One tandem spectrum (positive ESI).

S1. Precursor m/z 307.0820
>30%: 89.0602 [C4H9O2+] 67.0549 [C5H7+] 93.0703 [C7H9+] 195.1236 71.0861 79.0547 [C6H7+] 81.0707 [C6H9+] 151.1119 95.0495 [C6H7O+] 133.0853 95.0859 [C7H11+] 275.2013 255.8817 55.0550 [C4H7+] 57.0707 [C4H9+] 91.0546 [C7H7+] | 5-30%: 70.0504 57.9356 283.8762 119.0858 [C9H11+ loss of C6H4O7] 149.0963 107.0859 [C8H11+ loss of C7H4O7] 105.0701 [C8H9+] 278.8980 121.1014 163.1120 135.1169 131.0858 [C10H11+ loss of C5H4O7] 288.2037 289.1803 145.1010 [C11H13+ loss of C4H2O7] 69.0706 [C5H9+] 83.0863 99.0808 117.0703 [C9H9+ loss of C6H6O7] 94.0734
What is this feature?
Ion formula probably C15H15O7+. The call may need more than this one scan. RT = 6.0 min

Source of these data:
Sample origin: Papio
Mass spectrometer: Q Exactive
Preparation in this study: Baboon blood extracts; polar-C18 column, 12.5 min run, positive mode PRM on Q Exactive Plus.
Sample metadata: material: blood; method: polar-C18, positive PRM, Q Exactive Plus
Dataset: Massive UTEP BB Pos PRM 04192019
Accession: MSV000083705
